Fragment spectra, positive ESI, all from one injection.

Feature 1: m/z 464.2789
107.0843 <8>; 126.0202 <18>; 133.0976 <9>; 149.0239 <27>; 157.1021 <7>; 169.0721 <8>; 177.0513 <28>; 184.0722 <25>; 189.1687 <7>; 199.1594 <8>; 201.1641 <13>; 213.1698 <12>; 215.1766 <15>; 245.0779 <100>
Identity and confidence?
[M+H-2H2O]+ of C26H45NO6S; probably Taurochenodeoxycholic acid, CC(CCC(=O)NCCS(=O)(=O)O)C1CCC2C3C(O)CC4CC(O)CCC4(C)C3CCC12C or a near isomer. This scan alone may not settle the call. (p = 0.74). RT = 5.1 min.
Peak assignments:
245.0779 = C14H13O4+
215.1766 = C16H23+
201.1641 = C15H21+
157.1021 = C12H13+
149.0239 = C8H5O3+
126.0202 = C2H8NO3S+
107.0843 = C8H11+
Possible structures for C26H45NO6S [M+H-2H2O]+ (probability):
Taurochenodeoxycholic acid, CC(CCC(=O)NCCS(=O)(=O)O)C1CCC2C3C(O)CC4CC(O)CCC4(C)C3CCC12C (0.35)
Taurodeoxycholic acid, CC(CCC(=O)NCCS(=O)(=O)O)C1CCC2C3CCC4CC(O)CCC4(C)C3CC(O)C12C (0.07)
something else (0.58)

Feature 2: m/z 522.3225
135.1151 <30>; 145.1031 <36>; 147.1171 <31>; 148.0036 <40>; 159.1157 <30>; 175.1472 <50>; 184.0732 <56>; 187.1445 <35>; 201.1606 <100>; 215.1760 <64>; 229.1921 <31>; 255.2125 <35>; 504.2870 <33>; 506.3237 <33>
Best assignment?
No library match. Tentative formulas, best first: C27H49NNaO5S+ (score 0.14, explains 100%). RT = 5.4 min

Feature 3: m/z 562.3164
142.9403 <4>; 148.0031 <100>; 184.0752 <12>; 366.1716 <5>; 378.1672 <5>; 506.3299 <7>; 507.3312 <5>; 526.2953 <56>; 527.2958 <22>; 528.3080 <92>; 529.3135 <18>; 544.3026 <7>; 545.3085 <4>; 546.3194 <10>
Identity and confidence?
Tentative composition C29H49NNaO6S+. This scan alone may not settle the call. (p = 0.70). RT = 5.4 min.
Peak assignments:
544.3026 = C29H47NNaO5S+ loss of H2O
378.1672 = C18H29NNaO4S+
142.9403 = C2NaO4S+

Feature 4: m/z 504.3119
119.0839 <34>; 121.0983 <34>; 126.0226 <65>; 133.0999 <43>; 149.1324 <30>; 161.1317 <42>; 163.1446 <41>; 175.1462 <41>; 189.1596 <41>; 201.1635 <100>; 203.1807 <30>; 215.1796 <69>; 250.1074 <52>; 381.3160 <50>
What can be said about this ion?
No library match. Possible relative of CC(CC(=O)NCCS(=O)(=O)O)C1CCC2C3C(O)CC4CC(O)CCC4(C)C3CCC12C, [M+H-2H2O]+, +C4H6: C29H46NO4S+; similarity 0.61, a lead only. No formula scored well. Low-mass fragments fit 149.1324 C11H17+. RT = 5.4 min

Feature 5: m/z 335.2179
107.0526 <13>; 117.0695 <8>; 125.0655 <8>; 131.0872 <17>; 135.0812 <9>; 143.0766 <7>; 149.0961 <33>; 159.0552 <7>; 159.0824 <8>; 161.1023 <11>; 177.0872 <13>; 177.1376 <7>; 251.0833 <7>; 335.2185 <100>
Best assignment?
Tentative composition C20H31O4+. This scan alone may not settle the call. RT = 5.5 min

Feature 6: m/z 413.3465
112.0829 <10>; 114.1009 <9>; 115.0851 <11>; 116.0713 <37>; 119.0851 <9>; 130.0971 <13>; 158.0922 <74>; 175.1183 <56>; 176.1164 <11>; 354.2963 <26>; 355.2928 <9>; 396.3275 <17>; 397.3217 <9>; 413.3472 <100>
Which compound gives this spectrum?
Tentative composition C22H45N4O3+. This scan alone may not settle the call. (p = 0.89). RT = 5.5 min.
Peak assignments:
413.3472 = C22H45N4O3+ precursor
355.2928 = C20H39N2O3+ loss of C2H6N2
354.2963 = C21H40NO3+ loss of CH5N3
176.1164 = C10H14N3+
175.1183 = C6H15N4O2+
158.0922 = C6H12N3O2+
130.0971 = C5H12N3O+
119.0851 = C9H11+
116.0713 = C5H10NO2+
115.0851 = C5H11N2O+
114.1009 = C5H12N3+
Possible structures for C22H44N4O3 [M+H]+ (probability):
C16:0 N-Acyl Arginine, CCCCCCCCCCCCCCCC(=O)NC(CCCN=C(N)N)C(=O)O (0.38)
something else (0.62)

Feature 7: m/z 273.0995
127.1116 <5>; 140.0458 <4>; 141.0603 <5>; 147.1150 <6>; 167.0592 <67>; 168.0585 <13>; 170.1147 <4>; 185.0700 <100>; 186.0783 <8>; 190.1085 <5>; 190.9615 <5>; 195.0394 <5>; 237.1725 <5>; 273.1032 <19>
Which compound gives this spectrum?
[M+H]+ of C18H12N2O; best candidate, uncertain: phenyl(9H-pyrido[3,4-b]indol-1-yl)methanone, O=C(c1ccccc1)c1nccc2c1[nH]c1ccccc12. (p = 0.67). RT = 5.6 min.
Peak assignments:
273.1032 = C18H13N2O+ precursor
185.0700 = C11H9N2O+ loss of C7H4
167.0592 = C11H7N2+
Possible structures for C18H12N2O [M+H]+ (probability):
phenyl(9H-pyrido[3,4-b]indol-1-yl)methanone, O=C(c1ccccc1)c1nccc2c1[nH]c1ccccc12 (0.67)
something else (0.33)

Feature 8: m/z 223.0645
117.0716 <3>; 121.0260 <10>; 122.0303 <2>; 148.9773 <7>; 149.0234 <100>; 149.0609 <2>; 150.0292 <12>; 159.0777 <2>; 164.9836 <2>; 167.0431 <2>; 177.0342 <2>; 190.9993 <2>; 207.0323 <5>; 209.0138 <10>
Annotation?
Reads as metal adduct ion. (p = 0.57). RT = 5.7 min

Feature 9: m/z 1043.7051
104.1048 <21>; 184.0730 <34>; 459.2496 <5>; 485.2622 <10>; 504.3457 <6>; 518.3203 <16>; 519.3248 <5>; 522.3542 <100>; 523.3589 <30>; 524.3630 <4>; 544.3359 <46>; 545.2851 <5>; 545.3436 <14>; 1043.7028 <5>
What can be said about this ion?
The ion is C52H105N2O14P2+. Much of the strong signal is not assigned to this ion. RT = 6.1 min

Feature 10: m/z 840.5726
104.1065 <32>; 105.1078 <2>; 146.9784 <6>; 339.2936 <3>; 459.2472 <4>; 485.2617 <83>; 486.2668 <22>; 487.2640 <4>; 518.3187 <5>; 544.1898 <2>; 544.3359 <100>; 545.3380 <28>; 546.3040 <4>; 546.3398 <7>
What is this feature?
Tentative composition C42H82NO15+. This scan alone may not settle the call. (p = 0.57). RT = 6.1 min.
Peak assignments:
544.3359 = C24H50NO12+
518.3187 = C22H48NO12+
485.2617 = C21H41O12+
459.2472 = C30H35O4+

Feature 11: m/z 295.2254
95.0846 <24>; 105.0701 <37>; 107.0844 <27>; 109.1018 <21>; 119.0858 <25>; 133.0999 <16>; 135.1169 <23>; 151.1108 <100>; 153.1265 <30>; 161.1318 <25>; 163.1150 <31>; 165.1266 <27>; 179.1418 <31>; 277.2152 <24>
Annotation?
Ion C18H31O3+, likely [M+H]+ of C18H30O3; structure open. (p = 0.78). RT = 6.2 min.
Peak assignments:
277.2152 = C18H29O2+ loss of H2O
179.1418 = C12H19O+
165.1266 = C11H17O+
161.1318 = C12H17+
153.1265 = C10H17O+
151.1108 = C10H15O+
135.1169 = C10H15+
133.0999 = C10H13+
119.0858 = C9H11+
109.1018 = C8H13+
107.0844 = C8H11+
105.0701 = C8H9+
95.0846 = C7H11+

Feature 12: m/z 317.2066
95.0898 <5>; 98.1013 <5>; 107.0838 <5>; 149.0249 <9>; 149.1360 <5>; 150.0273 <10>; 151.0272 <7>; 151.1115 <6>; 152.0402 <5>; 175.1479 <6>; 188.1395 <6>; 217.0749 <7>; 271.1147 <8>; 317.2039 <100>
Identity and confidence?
The ion is C18H30NaO3+. Another ion of the same compound would help confirm this. RT = 6.3 min

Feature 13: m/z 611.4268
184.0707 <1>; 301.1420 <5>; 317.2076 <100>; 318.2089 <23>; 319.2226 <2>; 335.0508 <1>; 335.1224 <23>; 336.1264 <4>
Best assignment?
A weak lead: FA 18:3;O, C18H30O3, [2M+Na]+. Another ion of the same compound would help confirm this. (p = 0.51). RT = 6.3 min

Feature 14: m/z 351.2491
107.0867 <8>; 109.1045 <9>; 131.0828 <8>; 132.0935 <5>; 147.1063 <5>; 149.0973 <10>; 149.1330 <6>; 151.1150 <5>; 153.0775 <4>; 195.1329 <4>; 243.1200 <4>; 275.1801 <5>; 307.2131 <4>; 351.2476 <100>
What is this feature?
Tentative composition C21H35O4+. Another ion of the same compound would help confirm this. RT = 6.3 min

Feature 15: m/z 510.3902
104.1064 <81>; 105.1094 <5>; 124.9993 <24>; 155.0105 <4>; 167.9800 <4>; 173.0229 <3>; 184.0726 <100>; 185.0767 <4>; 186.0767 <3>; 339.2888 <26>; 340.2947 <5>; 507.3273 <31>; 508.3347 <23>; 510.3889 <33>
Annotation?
Probably LPC O-18:0, C26H56NO6P, as [M+H]+. (p = 0.71). RT = 6.5 min.
Peak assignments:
510.3889 = C26H57NO6P+ precursor
184.0726 = C5H15NO4P+
124.9993 = C2H6O4P+
104.1064 = C5H14NO+

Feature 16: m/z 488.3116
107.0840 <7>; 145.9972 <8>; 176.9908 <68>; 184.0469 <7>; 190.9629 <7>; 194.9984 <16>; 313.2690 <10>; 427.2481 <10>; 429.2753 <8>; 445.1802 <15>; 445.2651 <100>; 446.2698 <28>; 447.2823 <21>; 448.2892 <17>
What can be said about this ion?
A weak lead: LPE O-18:1, C23H48NO6P, [M+Na]+. (p = 0.54). RT = 6.5 min.
Peak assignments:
445.2651 = C21H43NaO6P+ loss of C2H5N
176.9908 = C3H7NaO5P+
145.9972 = C2H6NNaO3P+

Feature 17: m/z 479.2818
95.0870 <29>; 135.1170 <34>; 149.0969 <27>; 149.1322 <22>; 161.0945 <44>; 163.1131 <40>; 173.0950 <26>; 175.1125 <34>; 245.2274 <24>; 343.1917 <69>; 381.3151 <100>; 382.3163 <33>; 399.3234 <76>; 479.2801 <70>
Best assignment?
Tentative composition C27H43O5S+. Likely class: Steroids and steroid derivatives. (p = 0.69). RT = 6.6 min.
Peak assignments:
479.2801 = C27H43O5S+ precursor
399.3234 = C27H43O2+ loss of SO3
381.3151 = C27H41O+ loss of H2O4S
175.1125 = C12H15O+
173.0950 = C12H13O+
163.1131 = C8H19OS+
161.0945 = C11H13O+
149.1322 = C11H17+
149.0969 = C10H13O+
135.1170 = C10H15+
Possible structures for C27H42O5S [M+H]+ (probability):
CC(CCCC(C)C1CCC2C3C=CC4=CC(=O)CCC4(C)C3CCC12C)COS(=O)(=O)O (in silico) (0.11)
something else (0.89)

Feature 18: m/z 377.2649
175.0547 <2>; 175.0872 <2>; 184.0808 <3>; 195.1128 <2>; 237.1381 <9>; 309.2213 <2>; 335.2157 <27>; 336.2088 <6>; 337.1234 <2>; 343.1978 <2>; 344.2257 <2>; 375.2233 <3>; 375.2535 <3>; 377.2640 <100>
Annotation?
Tentative composition C23H37O4+. This scan alone may not settle the call. RT = 6.7 min

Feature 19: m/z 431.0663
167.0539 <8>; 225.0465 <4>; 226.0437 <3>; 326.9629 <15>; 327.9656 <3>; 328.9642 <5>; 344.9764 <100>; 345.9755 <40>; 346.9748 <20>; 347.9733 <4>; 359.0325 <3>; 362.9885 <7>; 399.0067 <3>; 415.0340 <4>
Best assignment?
Reads as inorganic or metal-containing ion. (p = 0.80). RT = 6.8 min

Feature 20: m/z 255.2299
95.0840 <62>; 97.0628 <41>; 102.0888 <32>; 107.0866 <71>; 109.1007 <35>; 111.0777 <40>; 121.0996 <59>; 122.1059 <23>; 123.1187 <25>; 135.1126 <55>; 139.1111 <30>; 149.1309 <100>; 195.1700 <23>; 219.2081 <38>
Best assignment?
The ion is C16H31O2+. This scan alone may not settle the call. Much of the strong signal is not assigned to this ion. RT = 7.0 min

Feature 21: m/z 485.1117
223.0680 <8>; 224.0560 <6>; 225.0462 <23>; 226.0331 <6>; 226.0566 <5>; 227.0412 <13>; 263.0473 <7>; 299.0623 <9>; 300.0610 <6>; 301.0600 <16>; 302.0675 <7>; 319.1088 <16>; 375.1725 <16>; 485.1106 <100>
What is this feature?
Tentative composition C23H21F3N2NaO3S+. Another ion of the same compound would help confirm this. (p = 0.89). RT = 7.1 min

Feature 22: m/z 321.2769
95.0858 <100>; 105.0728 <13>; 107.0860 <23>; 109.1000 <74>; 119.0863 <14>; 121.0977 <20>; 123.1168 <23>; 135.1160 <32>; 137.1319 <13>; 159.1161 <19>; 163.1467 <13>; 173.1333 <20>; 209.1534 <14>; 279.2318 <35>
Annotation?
A weak lead: FA 18:3 ester of isopropanol, C21H36O2, [M+H]+. (p = 0.67). RT = 7.2 min.
Peak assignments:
279.2318 = C18H31O2+ loss of C3H6
209.1534 = C13H21O2+
173.1333 = C13H17+
163.1467 = C12H19+
159.1161 = C12H15+
137.1319 = C10H17+
135.1160 = C10H15+
123.1168 = C9H15+
119.0863 = C9H11+
109.1000 = C8H13+
107.0860 = C8H11+
95.0858 = C7H11+

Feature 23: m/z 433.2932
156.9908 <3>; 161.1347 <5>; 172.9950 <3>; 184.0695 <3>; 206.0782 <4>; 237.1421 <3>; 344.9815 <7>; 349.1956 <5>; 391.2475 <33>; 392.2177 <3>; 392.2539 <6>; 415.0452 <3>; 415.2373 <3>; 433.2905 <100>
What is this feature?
Tentative composition C26H41O5+. Another ion of the same compound would help confirm this. (p = 0.50). RT = 7.4 min.
Peak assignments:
433.2905 = C26H41O5+ precursor
391.2475 = C23H35O5+ loss of C3H6

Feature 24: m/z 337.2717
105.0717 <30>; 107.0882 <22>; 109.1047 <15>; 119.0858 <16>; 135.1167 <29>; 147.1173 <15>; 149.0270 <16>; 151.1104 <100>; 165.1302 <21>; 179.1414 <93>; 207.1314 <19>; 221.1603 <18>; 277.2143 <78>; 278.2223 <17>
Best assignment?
Tentative composition C21H37O3+. (p = 0.90). RT = 7.4 min.
Peak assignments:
277.2143 = C18H29O2+ loss of C3H8O
179.1414 = C12H19O+
151.1104 = C10H15O+
147.1173 = C11H15+
135.1167 = C10H15+
119.0858 = C9H11+

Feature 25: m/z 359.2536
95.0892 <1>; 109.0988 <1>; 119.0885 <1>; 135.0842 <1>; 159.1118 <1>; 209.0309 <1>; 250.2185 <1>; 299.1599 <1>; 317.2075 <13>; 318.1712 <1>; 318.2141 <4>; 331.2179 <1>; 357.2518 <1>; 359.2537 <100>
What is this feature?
Tentative composition C21H36NaO3+. Another ion of the same compound would help confirm this. (p = 0.85). RT = 7.4 min.
Peak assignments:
317.2075 = C18H30NaO3+ loss of C3H6

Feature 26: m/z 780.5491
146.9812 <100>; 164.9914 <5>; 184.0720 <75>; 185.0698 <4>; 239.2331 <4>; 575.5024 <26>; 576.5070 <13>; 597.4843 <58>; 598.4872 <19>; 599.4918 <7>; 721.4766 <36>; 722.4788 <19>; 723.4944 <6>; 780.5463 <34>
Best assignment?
A weak lead: PC 34:2, C42H80NO8P, [M+Na]+. (p = 0.60). RT = 7.6 min.
Peak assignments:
780.5463 = C42H80NNaO8P+ precursor
723.4944 = C39H73NaO8P+ loss of C3H7N
721.4766 = C39H71NaO8P+ loss of C3H9N
164.9914 = C2H7NaO5P+
146.9812 = C2H5NaO4P+

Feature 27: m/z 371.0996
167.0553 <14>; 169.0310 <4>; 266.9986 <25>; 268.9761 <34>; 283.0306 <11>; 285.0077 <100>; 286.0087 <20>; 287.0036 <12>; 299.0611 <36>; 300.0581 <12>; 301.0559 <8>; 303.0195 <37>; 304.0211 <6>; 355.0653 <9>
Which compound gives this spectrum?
Reads as siloxane background ion. (p = 0.95). RT = 7.6 min

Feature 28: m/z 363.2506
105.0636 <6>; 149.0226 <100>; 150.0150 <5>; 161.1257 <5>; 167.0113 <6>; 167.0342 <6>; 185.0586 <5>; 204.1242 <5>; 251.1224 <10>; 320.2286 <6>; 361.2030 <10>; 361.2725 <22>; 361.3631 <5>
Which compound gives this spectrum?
The ion is C20H36NaO4+. This scan alone may not settle the call. RT = 7.8 min

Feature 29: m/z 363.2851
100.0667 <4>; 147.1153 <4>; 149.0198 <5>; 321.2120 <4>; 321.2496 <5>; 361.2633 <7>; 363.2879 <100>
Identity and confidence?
The ion is C21H40NaO3+. This scan alone may not settle the call. RT = 8.0 min

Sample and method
Source given for the study: animalia
Mass spectrometer: maXis
Preparation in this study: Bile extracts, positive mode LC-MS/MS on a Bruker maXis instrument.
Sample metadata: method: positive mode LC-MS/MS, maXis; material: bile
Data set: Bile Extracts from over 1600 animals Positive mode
